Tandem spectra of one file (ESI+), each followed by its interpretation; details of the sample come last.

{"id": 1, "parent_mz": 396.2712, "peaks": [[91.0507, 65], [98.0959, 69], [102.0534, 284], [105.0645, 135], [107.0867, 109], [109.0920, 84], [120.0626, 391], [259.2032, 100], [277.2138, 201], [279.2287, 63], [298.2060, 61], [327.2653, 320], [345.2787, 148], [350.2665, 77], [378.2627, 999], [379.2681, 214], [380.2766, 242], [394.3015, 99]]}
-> Ion C22H38NO5+, likely [M+H]+ of C22H37NO5; structure open. (p = 0.70). RT = 15.4 min.
Fragment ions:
- 378.2627 C22H36NO4+ loss of H2O
- 350.2665 C21H36NO3+ loss of CH2O2
- 279.2287 C18H31O2+ loss of C4H7NO3
- 277.2138 C18H29O2+ loss of C4H9NO3
- 259.2032 C18H27O+ loss of C4H11NO4
- 107.0867 C8H11+
- 102.0534 C4H8NO2+
- 98.0959 C6H12N+

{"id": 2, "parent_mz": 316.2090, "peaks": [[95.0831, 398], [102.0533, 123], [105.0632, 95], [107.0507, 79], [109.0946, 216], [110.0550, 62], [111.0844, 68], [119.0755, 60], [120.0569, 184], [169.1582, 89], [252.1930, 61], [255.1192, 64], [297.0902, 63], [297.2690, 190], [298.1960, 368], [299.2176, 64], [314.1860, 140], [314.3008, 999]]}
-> Fragments with one fitting formula: 102.0533 C4H8NO2+. RT = 15.5 min

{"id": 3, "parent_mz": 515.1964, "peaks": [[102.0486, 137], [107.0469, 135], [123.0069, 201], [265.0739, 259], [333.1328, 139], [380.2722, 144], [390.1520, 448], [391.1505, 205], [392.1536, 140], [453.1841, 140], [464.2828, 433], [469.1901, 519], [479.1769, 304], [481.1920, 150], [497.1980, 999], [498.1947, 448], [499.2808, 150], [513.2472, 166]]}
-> Neutral losses: 2 H2O to 479.1769, CH2O2 to 469.1901. RT = 15.6 min

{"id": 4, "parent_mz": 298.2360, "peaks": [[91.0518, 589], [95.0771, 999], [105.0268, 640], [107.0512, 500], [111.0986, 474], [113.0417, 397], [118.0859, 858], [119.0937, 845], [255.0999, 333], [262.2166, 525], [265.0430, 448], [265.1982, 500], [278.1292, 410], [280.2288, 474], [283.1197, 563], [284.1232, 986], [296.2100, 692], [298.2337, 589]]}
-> Neutral losses: 2 H2O to 262.2166. Fragments with one fitting formula: 118.0859 C5H12NO2+. RT = 15.6 min

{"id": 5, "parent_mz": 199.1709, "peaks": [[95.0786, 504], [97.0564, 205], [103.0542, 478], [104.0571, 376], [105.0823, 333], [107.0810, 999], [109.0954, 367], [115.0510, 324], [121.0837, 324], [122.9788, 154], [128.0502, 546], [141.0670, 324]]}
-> Not annotated. RT = 15.7 min

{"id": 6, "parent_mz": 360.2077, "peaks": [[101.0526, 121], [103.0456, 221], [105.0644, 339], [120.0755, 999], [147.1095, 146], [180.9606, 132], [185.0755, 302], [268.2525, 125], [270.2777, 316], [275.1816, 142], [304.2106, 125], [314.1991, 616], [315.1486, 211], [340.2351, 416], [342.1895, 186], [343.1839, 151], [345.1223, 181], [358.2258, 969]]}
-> Neutral losses: NH3 to 343.1839, C2H7N to 315.1486. RT = 15.7 min

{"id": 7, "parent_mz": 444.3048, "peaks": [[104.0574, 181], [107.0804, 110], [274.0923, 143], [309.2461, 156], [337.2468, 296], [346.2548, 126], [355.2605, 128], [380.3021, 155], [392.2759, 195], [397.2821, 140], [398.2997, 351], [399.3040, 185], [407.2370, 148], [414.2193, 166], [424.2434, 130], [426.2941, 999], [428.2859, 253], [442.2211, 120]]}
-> Neutral losses: H2O to 426.2941, CH2O2 to 398.2997. Formula candidates: C22H42N3O6+ 0.18. RT = 15.9 min

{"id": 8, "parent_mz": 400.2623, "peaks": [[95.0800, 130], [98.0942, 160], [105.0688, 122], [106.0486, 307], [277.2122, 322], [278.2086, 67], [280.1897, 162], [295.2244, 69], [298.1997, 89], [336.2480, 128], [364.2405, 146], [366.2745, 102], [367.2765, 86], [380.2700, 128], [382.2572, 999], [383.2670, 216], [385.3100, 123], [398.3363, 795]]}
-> Neutral losses: H2S to 366.2745, 2 H2O to 364.2405, CH2O2 + H2O to 336.2480. Fragments with one fitting formula: 106.0486 C3H8NO3+, 98.0942 C6H12N+. RT = 15.9 min

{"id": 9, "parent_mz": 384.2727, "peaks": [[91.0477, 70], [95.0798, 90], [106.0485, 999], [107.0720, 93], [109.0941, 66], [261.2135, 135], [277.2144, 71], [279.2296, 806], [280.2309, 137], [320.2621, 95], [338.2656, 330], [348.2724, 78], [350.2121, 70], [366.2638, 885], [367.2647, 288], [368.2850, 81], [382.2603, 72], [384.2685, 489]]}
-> Neutral losses: H2O to 366.2638, CH2O2 to 338.2656. Fragments with one fitting formula: 106.0485 C3H8NO3+. RT = 16.0 min

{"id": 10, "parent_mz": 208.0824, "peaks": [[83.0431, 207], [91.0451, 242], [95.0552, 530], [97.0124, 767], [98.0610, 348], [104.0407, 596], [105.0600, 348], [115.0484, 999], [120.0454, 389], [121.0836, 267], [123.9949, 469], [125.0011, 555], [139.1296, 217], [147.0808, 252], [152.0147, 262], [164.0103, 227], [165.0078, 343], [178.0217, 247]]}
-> Fragments with one fitting formula: 115.0484 C4H7N2O2+. RT = 16.1 min

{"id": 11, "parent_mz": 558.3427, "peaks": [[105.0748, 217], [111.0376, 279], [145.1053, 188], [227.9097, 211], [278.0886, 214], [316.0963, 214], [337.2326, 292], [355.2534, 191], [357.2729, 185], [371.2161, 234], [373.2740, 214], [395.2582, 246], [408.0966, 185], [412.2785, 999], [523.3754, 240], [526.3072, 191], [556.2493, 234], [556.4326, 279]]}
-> No annotation. RT = 16.1 min

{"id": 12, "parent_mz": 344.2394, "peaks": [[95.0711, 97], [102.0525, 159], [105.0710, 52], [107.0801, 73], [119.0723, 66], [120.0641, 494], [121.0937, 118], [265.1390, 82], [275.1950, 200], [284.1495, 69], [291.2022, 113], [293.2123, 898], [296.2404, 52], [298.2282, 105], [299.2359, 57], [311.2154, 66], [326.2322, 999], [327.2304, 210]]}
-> Formula candidates: C18H34NO5+ 0.88. If right, neutral C18H33NO5, [M+H]+. If C18H34NO5+: main product ions: 326.2322 C18H32NO4+, 120.0641 C4H10NO3+, 105.0710 C8H9+. RT = 16.2 min

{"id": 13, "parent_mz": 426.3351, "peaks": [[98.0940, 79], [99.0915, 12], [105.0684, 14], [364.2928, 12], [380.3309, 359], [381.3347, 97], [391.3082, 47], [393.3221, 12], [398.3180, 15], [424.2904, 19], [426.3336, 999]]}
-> Best ion formula, uncertain: C28H44NO2+. (p = 0.89). RT = 16.2 min.
Fragment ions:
- 426.3336 precursor
- 380.3309 C27H42N+ loss of CH2O2

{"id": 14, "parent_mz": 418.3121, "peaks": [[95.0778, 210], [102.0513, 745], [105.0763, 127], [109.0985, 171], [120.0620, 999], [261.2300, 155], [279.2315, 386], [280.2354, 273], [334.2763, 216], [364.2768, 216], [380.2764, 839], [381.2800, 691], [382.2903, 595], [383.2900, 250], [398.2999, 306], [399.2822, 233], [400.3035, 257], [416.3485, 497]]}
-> Best ion formula, uncertain: C22H44NO6+. A better scan would help confirm this. RT = 16.3 min

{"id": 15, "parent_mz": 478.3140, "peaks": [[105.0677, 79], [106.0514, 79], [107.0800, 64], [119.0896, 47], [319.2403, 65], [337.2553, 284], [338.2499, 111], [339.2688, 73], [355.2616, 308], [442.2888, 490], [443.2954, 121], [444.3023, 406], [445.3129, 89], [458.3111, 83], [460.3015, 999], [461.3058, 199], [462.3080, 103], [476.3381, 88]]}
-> Ion C27H44NO6+, likely [M+H]+ of C27H43NO6; structure open. Likely class: Steroids and steroid derivatives. (p = 0.76). RT = 16.3 min.
Fragment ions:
- 460.3015 C27H42NO5+ loss of H2O
- 442.2888 C27H40NO4+ loss of 2 H2O
- 355.2616 C24H35O2+ loss of C3H9NO4
- 339.2688 C24H35O+ loss of C3H9NO5
- 338.2499 C16H36NO6+ loss of C11H8
- 337.2553 C17H37O6+ loss of C10H7N
- 319.2403 C24H31+ loss of C3H13NO6
- 105.0677 C8H9+

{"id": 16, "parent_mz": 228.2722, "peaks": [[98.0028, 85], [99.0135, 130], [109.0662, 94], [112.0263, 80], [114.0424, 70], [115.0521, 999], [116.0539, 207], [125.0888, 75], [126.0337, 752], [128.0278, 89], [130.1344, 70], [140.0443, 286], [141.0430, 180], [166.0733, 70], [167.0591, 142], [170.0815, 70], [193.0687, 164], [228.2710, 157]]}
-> Not annotated. RT = 16.3 min

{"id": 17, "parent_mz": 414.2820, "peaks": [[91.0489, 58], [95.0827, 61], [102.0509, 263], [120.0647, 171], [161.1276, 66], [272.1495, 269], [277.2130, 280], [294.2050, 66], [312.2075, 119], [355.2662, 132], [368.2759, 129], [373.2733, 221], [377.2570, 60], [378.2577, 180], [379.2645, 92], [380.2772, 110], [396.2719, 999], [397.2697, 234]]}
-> Neutral losses: H2O to 396.2719, CH2O2 to 368.2759. Fragments with one fitting formula: 120.0647 C4H10NO3+. RT = 16.6 min

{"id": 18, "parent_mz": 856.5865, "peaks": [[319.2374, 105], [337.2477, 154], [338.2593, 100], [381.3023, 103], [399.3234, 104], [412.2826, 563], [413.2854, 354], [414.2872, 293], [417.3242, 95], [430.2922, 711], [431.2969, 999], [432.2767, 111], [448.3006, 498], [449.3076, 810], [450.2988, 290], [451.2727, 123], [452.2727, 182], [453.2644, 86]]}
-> Best ion formula, uncertain: C50H82NO10+. (p = 0.58). RT = 16.7 min.
Chance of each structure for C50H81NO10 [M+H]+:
- CC(CCC(=O)OC1CCC2(C)C(C1)CC(O)C1C2CC(O)C2(C)C(C(C)CCC(=O)NCC(=O)O)CCC12)C1CCC2C3C(O)CC4CC(O)CCC4(C)C3CC(O)C12C (0.20)
- CC(CCC(=O)NCC(=O)OC1CCC2(C)C(C1)CC(O)C1C2CC(O)C2(C)C(C(C)CCC(=O)O)CCC12)C1CCC2C3C(O)CC4CC(O)CCC4(C)C3CC(O)C12C (0.19)
- other (0.61)
Fragment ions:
- 450.2988 C29H40NO3+
- 432.2767 C25H38NO5+
- 430.2922 C26H40NO4+
- 414.2872 C22H40NO6+
- 412.2826 C26H38NO3+
- 399.3234 C27H43O2+
- 337.2477 C24H33O+
- 319.2374 C24H31+

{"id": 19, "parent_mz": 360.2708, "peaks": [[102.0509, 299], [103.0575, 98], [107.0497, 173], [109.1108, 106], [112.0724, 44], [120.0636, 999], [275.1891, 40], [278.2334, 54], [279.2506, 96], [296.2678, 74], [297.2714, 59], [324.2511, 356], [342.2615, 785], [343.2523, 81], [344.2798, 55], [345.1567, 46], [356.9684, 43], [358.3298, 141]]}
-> Best ion formula, uncertain: C19H38NO5+. Likely class: Carboxylic acids and derivatives. (p = 0.65). RT = 16.8 min.
Chance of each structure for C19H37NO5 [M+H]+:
- CCCCCCCCCCCCC(O)CC(=O)NC(C(=O)O)C(C)O (in silico) (0.11)
- other (0.89)
Fragment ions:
- 342.2615 C19H36NO4+ loss of H2O
- 324.2511 C19H34NO3+ loss of 2 H2O
- 278.2334 C14H32NO4+ loss of C5H6O
- 120.0636 C4H10NO3+
- 107.0497 C7H7O+

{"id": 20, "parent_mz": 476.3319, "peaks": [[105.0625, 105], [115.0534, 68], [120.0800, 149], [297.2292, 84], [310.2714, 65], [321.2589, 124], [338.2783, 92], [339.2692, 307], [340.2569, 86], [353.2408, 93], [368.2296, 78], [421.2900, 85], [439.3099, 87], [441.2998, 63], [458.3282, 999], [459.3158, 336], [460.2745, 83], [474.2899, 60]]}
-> Best ion formula, uncertain: C28H46NO5+. Another ion of the same compound would help confirm this. (p = 0.59). RT = 17.0 min.
Fragment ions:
- 458.3282 C28H44NO4+ loss of H2O
- 441.2998 C28H41O4+ loss of H2O + NH3
- 421.2900 C25H41O5+ loss of C3H5N
- 339.2692 C24H35O+ loss of C4H11NO4
- 321.2589 C17H37O5+ loss of C11H9N
- 310.2714 C19H36NO2+ loss of C9H10O3
- 120.0800 C8H10N+
- 115.0534 C9H7+

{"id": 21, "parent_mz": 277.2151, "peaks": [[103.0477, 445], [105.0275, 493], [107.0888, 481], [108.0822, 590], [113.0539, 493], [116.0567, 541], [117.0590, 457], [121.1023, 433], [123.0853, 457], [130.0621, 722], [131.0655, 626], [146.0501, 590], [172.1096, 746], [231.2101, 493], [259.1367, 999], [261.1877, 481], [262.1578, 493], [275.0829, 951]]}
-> Neutral losses: CH2O2 to 231.2101. Fragments with one fitting formula: 121.1023 C9H13+. RT = 17.1 min

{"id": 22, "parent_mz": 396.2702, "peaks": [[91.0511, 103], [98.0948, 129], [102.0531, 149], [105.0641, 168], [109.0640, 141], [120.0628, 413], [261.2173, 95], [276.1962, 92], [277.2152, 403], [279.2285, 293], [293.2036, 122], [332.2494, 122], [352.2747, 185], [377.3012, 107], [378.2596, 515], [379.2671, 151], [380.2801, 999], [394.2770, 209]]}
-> Best ion formula, uncertain: C22H38NO5+. RT = 17.1 min

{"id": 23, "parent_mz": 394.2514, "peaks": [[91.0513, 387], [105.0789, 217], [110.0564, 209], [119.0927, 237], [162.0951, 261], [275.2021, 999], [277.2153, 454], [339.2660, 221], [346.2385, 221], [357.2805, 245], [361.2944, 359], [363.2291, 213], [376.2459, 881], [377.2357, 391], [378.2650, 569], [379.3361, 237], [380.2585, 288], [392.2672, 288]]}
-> Best ion formula, uncertain: C20H37NNaO5+. Another ion of the same compound would help confirm this. RT = 17.2 min

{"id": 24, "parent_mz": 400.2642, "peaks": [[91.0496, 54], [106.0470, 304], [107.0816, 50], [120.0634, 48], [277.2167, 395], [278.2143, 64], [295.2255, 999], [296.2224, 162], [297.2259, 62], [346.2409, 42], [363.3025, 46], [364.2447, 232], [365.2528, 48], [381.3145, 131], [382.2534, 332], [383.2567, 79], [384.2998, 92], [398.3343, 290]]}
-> Best ion formula, uncertain: C21H38NO6+. (p = 0.60). RT = 17.2 min.
Fragment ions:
- 382.2534 C21H36NO5+ loss of H2O
- 364.2447 C21H34NO4+ loss of 2 H2O
- 296.2224 C17H30NO3+ loss of C4H8O3
- 295.2255 C18H31O3+ loss of C3H7NO3
- 277.2167 C18H29O2+ loss of C3H9NO4
- 120.0634 C4H10NO3+

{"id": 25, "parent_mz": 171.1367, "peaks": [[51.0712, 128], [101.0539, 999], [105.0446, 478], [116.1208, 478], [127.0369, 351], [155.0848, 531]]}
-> Best ion formula, uncertain: C10H19O2+. Much of the strong signal is not assigned to this ion. RT = 17.3 min

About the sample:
Sample origin: Bacillus axarquiensis
MS platform: micrOTOF-Q II
Preparation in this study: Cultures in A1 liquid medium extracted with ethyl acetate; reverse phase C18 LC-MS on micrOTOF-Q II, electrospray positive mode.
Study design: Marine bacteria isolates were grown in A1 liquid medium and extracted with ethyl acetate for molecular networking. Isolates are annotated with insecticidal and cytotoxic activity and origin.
This injection: material: bacterial culture extract; method: C18 reverse phase, ESI positive, micrOTOF-Q II; insecticidal activity class: C; extract: ethyl acetate; medium: A1 liquid medium
Dataset: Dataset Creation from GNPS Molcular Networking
